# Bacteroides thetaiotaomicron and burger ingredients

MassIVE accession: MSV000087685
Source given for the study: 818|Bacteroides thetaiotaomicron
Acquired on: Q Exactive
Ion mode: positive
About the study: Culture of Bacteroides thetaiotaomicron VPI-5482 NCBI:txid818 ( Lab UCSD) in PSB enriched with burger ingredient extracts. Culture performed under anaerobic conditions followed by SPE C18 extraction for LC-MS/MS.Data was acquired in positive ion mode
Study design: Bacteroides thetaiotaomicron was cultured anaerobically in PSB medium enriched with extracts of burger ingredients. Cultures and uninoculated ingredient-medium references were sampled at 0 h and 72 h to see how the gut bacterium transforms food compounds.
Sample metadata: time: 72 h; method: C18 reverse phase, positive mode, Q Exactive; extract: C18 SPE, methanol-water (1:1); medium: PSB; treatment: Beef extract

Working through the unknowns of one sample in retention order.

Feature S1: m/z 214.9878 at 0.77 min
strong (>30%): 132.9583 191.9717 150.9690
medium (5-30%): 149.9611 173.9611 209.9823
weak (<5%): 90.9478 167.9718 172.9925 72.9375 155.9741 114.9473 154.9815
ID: Reads as inorganic or metal-containing ion. Estimated probability 0.80.

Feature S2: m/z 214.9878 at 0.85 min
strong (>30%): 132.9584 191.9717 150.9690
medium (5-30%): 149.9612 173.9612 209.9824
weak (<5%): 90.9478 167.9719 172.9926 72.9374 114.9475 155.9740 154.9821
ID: Reads as inorganic or metal-containing ion. Estimated probability 0.80.

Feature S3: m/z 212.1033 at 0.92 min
strong (>30%): 212.1032 [C9H14N3O3+ precursor] 109.0761 [C6H9N2+ loss of C3H5NO3]
medium (5-30%): 153.0660 [C7H9N2O2+ loss of C2H5NO] 170.0926 [C7H12N3O2+ loss of C2H2O] 168.1134 [C8H14N3O+ loss of CO2] 96.0683 126.1027 [C6H12N3+ loss of C3H2O3] 194.0926 [C9H12N3O2+ loss of H2O] 166.0977 [C8H12N3O+ loss of CH2O2] 124.0871 [C6H10N3+ loss of C3H4O3]
weak (<5%): 150.1028 83.0605 125.0710 95.0604 107.0605 97.0760 68.0499 110.0714 151.0866
ID: [M+H]+ of C9H13N3O3; best candidate, uncertain: N-Acetyl-3-methylhistidine, CC(=O)NC(Cc1cncn1C)C(=O)O. Estimated probability 0.56.
Structure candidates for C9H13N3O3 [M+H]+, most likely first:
0.56 N-Acetyl-3-methylhistidine, CC(=O)NC(Cc1cncn1C)C(=O)O
0.07 N-Acetyl-1-methyl-histidine, CC(=O)NC(Cc1cn(C)cn1)C(=O)O
0.37 something else

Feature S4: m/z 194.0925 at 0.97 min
strong (>30%): 109.0762 [C6H9N2+ loss of C3H3NO2] 124.0871 [C6H10N3+ loss of C3H2O2] 96.0683 194.0926 [C9H12N3O2+ precursor] 154.0738 [C7H10N2O2+•] 166.0977 [C8H12N3O+ loss of CO] 150.1028 [C8H12N3+ loss of CO2]
medium (5-30%): 123.0918 [C7H11N2+ loss of C2HNO2] 152.0820 [C7H10N3O+ loss of C2H2O] 70.0655 [C4H8N+ loss of C5H4N2O2] 107.0605 [C6H7N2+ loss of C3H5NO2] 95.0605 [C5H7N2+ loss of C4H5NO2] 125.0712 [C6H9N2O+ loss of C3H3NO] 148.0869 [C8H10N3+ loss of CH2O2] 83.0606 [C4H7N2+ loss of C5H5NO2] 84.0810 [C5H10N+ loss of C4H2N2O2] 129.1025
weak (<5%): 110.0716 [C5H8N3+ loss of C4H4O2] 153.0510 170.0925 81.0449 153.0657
ID: Likely formula C9H11N3O2 ([M+H]+, ion C9H12N3O2+). Estimated probability 0.76.
Structure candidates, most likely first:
0.16 C#CNC(Cc1cncn1C)C(=O)O as [M+H]+ (in silico)
0.04 N-Acetyl-3-methylhistidine, CC(=O)NC(Cc1cncn1C)C(=O)O as [M+H-H2O]+
0.80 something else

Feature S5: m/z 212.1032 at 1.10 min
strong (>30%): 109.0761 [C6H9N2+ loss of C3H5NO3] 212.1031 [C9H14N3O3+ precursor]
medium (5-30%): 170.0925 [C7H12N3O2+ loss of C2H2O] 153.0660 [C7H9N2O2+ loss of C2H5NO] 168.1133 [C8H14N3O+ loss of CO2] 96.0682 126.1026 [C6H12N3+ loss of C3H2O3] 194.0925 [C9H12N3O2+ loss of H2O] 124.0870 [C6H10N3+ loss of C3H4O3] 166.0977 [C8H12N3O+ loss of CH2O2]
weak (<5%): 125.0710 150.1028 83.0606 195.0766 110.0713 107.0604 84.0810 95.0604 68.0499 97.0761 86.0966 70.0655
ID: [M+H]+ of C9H13N3O3; best candidate, uncertain: N-Acetyl-3-methylhistidine, CC(=O)NC(Cc1cncn1C)C(=O)O. Estimated probability 0.56.
Structure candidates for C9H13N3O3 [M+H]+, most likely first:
0.56 N-Acetyl-3-methylhistidine, CC(=O)NC(Cc1cncn1C)C(=O)O
0.07 N-Acetyl-1-methyl-histidine, CC(=O)NC(Cc1cn(C)cn1)C(=O)O
0.37 something else

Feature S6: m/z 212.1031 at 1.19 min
strong (>30%): 212.1030 [C9H14N3O3+ precursor] 109.0761 [C6H9N2+ loss of C3H5NO3]
medium (5-30%): 170.0925 [C7H12N3O2+ loss of C2H2O] 153.0659 [C7H9N2O2+ loss of C2H5NO] 195.0765 [C9H11N2O3+ loss of NH3] 168.1133 [C8H14N3O+ loss of CO2] 96.0682 126.1026 [C6H12N3+ loss of C3H2O3] 194.0925 [C9H12N3O2+ loss of H2O] 125.0710 [C6H9N2O+ loss of C3H5NO2] 166.0976 [C8H12N3O+ loss of CH2O2] 124.0870 [C6H10N3+ loss of C3H4O3]
weak (<5%): 150.1027 83.0606 110.0713 70.0655 180.0515 84.0810 107.0604 95.0604 68.0499 97.0761
ID: [M+H]+ of C9H13N3O3; best candidate, uncertain: N-Acetyl-3-methylhistidine, CC(=O)NC(Cc1cncn1C)C(=O)O. Estimated probability 0.56.
Structure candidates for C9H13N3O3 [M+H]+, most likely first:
0.56 N-Acetyl-3-methylhistidine, CC(=O)NC(Cc1cncn1C)C(=O)O
0.07 N-Acetyl-1-methyl-histidine, CC(=O)NC(Cc1cn(C)cn1)C(=O)O
0.37 something else

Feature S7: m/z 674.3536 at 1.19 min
strong (>30%): 244.1295 [C10H18N3O4+] 70.0655 [C4H8N+]
medium (5-30%): 147.0765 [C5H11N2O3+] 233.1288 [C13H17N2O2+] 261.1234 [C14H17N2O3+] 227.1027 [C10H15N2O4+] 130.0500 [C5H8NO3+]
weak (<5%): 143.1182 [C7H15N2O+] 72.0811 [C4H10N+] 136.0756 504.2439 171.1128 84.0809 268.1649 115.0868 86.0966 86.0602 120.0809 217.1339 101.0709 226.1192 110.0715
ID: Tentatively CC(N)C(=O)NC(C(=O)N1CCCC1C(=O)NC(Cc1ccc(O)cc1)C(=O)N1CCCC1C(=O)NC(CCC(N)=O)C(=O)O)C(C)C or a related isomer (C32H47N7O9, [M+H]+). Class: Carboxylic acids and derivatives. Estimated probability 0.52.
Structure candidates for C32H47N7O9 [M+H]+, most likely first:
0.34 CC(N)C(=O)NC(C(=O)N1CCCC1C(=O)NC(Cc1ccc(O)cc1)C(=O)N1CCCC1C(=O)NC(CCC(N)=O)C(=O)O)C(C)C
0.66 something else

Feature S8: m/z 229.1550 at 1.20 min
strong (>30%): 229.1548 [C11H21N2O3+ precursor]
medium (5-30%): 70.0655 [C4H8N+ loss of C7H13NO3] 142.0863 [C7H12NO2+ loss of C4H9NO]
weak (<5%): 60.0813 [C3H10N+ loss of C8H11NO3] 116.0707 [C5H10NO2+ loss of C6H11NO] 124.0758 [C7H10NO+ loss of C4H11NO2] 86.0966 [C5H12N+ loss of C6H9NO3] 58.0657 [C3H8N+ loss of C8H13NO3] 170.0813 [C8H12NO3+ loss of C3H9N] 114.0549 [C5H8NO2+ loss of C6H13NO] 84.0810 [C5H10N+ loss of C6H11NO3] 72.0811 [C4H10N+ loss of C7H11NO3] 110.0714 129.1022 [C6H13N2O+ loss of C5H8O2]
ID: [M]+ of C11H21N2O3; best candidate, uncertain: Tmap, CC(C(=O)N1CCCC1C(=O)[O-])[N+](C)(C)C. Estimated probability 0.70.
Structure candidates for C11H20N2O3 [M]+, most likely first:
0.70 Tmap, CC(C(=O)N1CCCC1C(=O)[O-])[N+](C)(C)C
0.30 something else

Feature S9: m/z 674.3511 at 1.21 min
strong (>30%): 244.1295 [C10H18N3O4+] 70.0655 [C4H8N+] 147.0765 [C5H11N2O3+]
medium (5-30%): 233.1290 [C13H17N2O2+] 227.1026 [C10H15N2O4+] 261.1238 [C14H17N2O3+] 130.0500 [C5H8NO3+]
weak (<5%): 143.1180 [C7H15N2O+] 504.2462 72.0812 171.1131 84.0811 268.1652 136.0754 115.0868 86.0966 120.0809 129.1024 217.1336 226.1187 127.0869 84.0446
ID: Tentatively CC(N)C(=O)NC(C(=O)N1CCCC1C(=O)NC(Cc1ccc(O)cc1)C(=O)N1CCCC1C(=O)NC(CCC(N)=O)C(=O)O)C(C)C or a related isomer (C32H47N7O9, [M+H]+). Estimated probability 0.52.
Structure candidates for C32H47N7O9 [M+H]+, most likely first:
0.34 CC(N)C(=O)NC(C(=O)N1CCCC1C(=O)NC(Cc1ccc(O)cc1)C(=O)N1CCCC1C(=O)NC(CCC(N)=O)C(=O)O)C(C)C
0.66 something else

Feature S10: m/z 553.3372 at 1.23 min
strong (>30%): 244.1295 [C10H18N3O4+] 70.0655 [C4H8N+] 147.0766 [C5H11N2O3+]
medium (5-30%): 211.1443 [C11H19N2O2+] 183.1495 [C10H19N2O+] 72.0811 [C4H10N+] 227.1026 [C10H15N2O4+] 86.0966 [C5H12N+] 130.0500 [C5H8NO3+]
weak (<5%): 229.1551 553.3392 [C26H45N6O7+ precursor] 169.1336 98.0602 203.1025 86.0602 127.0867 310.2137 343.1971 197.1283 155.0814 136.0758 126.0551
ID: Tentatively CC(C)CC(N)C(=O)N1CCCC1C(=O)NC(C(=O)N1CCCC1C(=O)NC(CCC(N)=O)C(=O)O)C(C)C or a related isomer (C26H44N6O7, [M+H]+). Estimated probability 0.52.
Structure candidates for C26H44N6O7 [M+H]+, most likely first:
0.33 CC(C)CC(N)C(=O)N1CCCC1C(=O)NC(C(=O)N1CCCC1C(=O)NC(CCC(N)=O)C(=O)O)C(C)C
0.67 something else

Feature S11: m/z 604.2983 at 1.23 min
strong (>30%): 70.0655 [C4H8N+] 72.0811 [C4H10N+] 136.0758 [C8H10NO+] 169.1337 [C9H17N2O+] 227.1029 [C10H15N2O4+] 233.1288 [C13H17N2O2+]
medium (5-30%): 261.1235 [C14H17N2O3+] 116.0707 [C5H10NO2+] 197.1285 [C10H17N2O2+] 171.0766 [C7H11N2O3+] 326.1712 [C15H24N3O5+] 244.1296 [C10H18N3O4+] 360.1906 [C19H26N3O4+] 489.2376 86.0603 [C4H8NO+]
weak (<5%): 201.1232 [C9H17N2O3+] 342.1819 [C19H24N3O3+] 229.1185 [C10H17N2O4+] 245.1324 86.0966 419.1959 147.0770
ID: Tentatively beta-casochemotide-1, CC(C)C(NC(=O)C1CCCN1C(=O)C(N)Cc1ccc(O)cc1)C(=O)NC(CCC(=O)O)C(=O)N1CCCC1C(=O)O or a related isomer (C29H41N5O9, [M+H]+). Class: Polypeptides. Estimated probability 0.53.
Structure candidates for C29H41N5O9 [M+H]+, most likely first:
0.45 beta-casochemotide-1, CC(C)C(NC(=O)C1CCCN1C(=O)C(N)Cc1ccc(O)cc1)C(=O)NC(CCC(=O)O)C(=O)N1CCCC1C(=O)O
0.55 something else

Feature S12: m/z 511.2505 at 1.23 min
strong (>30%): 127.0867 [C6H11N2O+] 70.0655 [C4H8N+] 155.0817 [C7H11N2O2+]
medium (5-30%): 187.1079 [C8H15N2O3+] 357.1778 [C15H25N4O6+ loss of C7H10N2O2] 86.0603 [C4H8NO+] 511.2510 [C22H35N6O8+ precursor] 325.1516 [C14H21N4O5+ loss of C8H14N2O3]
weak (<5%): 268.1288 [C12H18N3O4+] 171.0766 [C7H11N2O3+] 250.1189 86.0966 244.1291 110.0716 143.0817 228.0975 72.0813 129.1027 84.0446 84.0811 116.0709 211.1087
ID: Tentatively CC(NC(=O)C1CCCN1C(=O)CNC(=O)C1CC(O)CN1C(=O)C1CCCN1C(=O)CN)C(=O)O or a related isomer (C22H34N6O8, [M+H]+). Class: Polypeptides. Estimated probability 0.65.
Structure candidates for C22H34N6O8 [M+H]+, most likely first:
0.65 CC(NC(=O)C1CCCN1C(=O)CNC(=O)C1CC(O)CN1C(=O)C1CCCN1C(=O)CN)C(=O)O
0.35 something else

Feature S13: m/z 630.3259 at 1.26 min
strong (>30%): 244.1297 70.0656 [C4H8N+] 147.0765 [C5H11N2O3+]
medium (5-30%): 129.1021 [C6H13N2O+] 86.0965 [C5H12N+] 227.1034 84.0811 [C5H10N+] 120.0809 [C8H10N+] 86.0604 [C4H8NO+] 130.0503 [C5H8NO3+] 171.0769 [C7H11N2O3+] 222.1241 [C11H16N3O2+] 84.0448 [C4H6NO+]
weak (<5%): 72.0810 [C4H10N+] 391.1973 [C19H27N4O5+] 155.0816 143.0816 133.8776 389.1656 127.0873 163.8494
ID: Likely formula C30H43N7O8 ([M+H]+, ion C30H44N7O8+). Class: Polypeptides. This scan alone may not settle the call. Estimated probability 0.91.
Structure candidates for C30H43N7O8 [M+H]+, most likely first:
0.21 NCCCCC(NC(=O)C1CCC(=O)N1)C(=O)NC(Cc1ccccc1)C(=O)N1CCCC1C(=O)NC(CCC(N)=O)C(=O)O (in silico)
0.79 something else

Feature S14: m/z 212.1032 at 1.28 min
strong (>30%): 212.1031 [C9H14N3O3+ precursor] 109.0761 [C6H9N2+ loss of C3H5NO3]
medium (5-30%): 195.0766 [C9H11N2O3+ loss of NH3] 170.0926 [C7H12N3O2+ loss of C2H2O] 153.0661 [C7H9N2O2+ loss of C2H5NO] 168.1133 [C8H14N3O+ loss of CO2] 96.0683 126.1026 [C6H12N3+ loss of C3H2O3] 194.0927 [C9H12N3O2+ loss of H2O] 125.0711 [C6H9N2O+ loss of C3H5NO2] 166.0977 [C8H12N3O+ loss of CH2O2] 124.0870 [C6H10N3+ loss of C3H4O3]
weak (<5%): 150.1028 83.0606 68.0499 95.0604 107.0603 70.0653 97.0761 110.0714
ID: [M+H]+ of C9H13N3O3; best candidate, uncertain: N-Acetyl-3-methylhistidine, CC(=O)NC(Cc1cncn1C)C(=O)O. Class: Carboxylic acids and derivatives. Estimated probability 0.56.
Structure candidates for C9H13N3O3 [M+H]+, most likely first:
0.56 N-Acetyl-3-methylhistidine, CC(=O)NC(Cc1cncn1C)C(=O)O
0.07 N-Acetyl-1-methyl-histidine, CC(=O)NC(Cc1cn(C)cn1)C(=O)O
0.37 something else

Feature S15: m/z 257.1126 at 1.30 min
strong (>30%): 257.1136 [C11H17N2O5+ precursor] 169.0610 [C7H9N2O3+ loss of C4H8O2] 240.0869 [C11H14NO5+ loss of NH3] 125.0711 [C6H9N2O+ (*N1C=CCC(C(N)=O)=C1)]
medium (5-30%): 108.0444 [C6H6NO+ loss of C5H11NO4] 89.0710 [C3H9N2O+ loss of C8H8O4] 70.0655 [C4H8N+ loss of C7H9NO5] 149.0240 [C8H5O3+ loss of C3H12N2O2]
weak (<5%): 86.0966 [C5H12N+ loss of C6H5NO5] 176.9617 82.0653 [C5H8N+ loss of C6H9NO5] 84.0809 [C5H10N+ loss of C6H7NO5] 97.0286 [C5H5O2+ loss of C6H12N2O3] 110.0714 98.9841 72.0810 [C4H10N+ loss of C7H7NO5] 72.0446 [C3H6NO+ loss of C8H11NO4] 129.1025 [C6H13N2O+ loss of C5H4O4] 158.9217 172.9525 126.0790 80.0498
ID: [M+H]+ of C11H16N2O5, probably 1-(beta-Ribofuranosyl)-1,4-dihydronicotinamide, NC(=O)C1=CN(C2OC(CO)C(O)C2O)C=CC1. Estimated probability 0.71.
Structure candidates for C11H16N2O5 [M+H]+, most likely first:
0.71 1-(beta-Ribofuranosyl)-1,4-dihydronicotinamide, NC(=O)C1=CN(C2OC(CO)C(O)C2O)C=CC1
0.29 something else
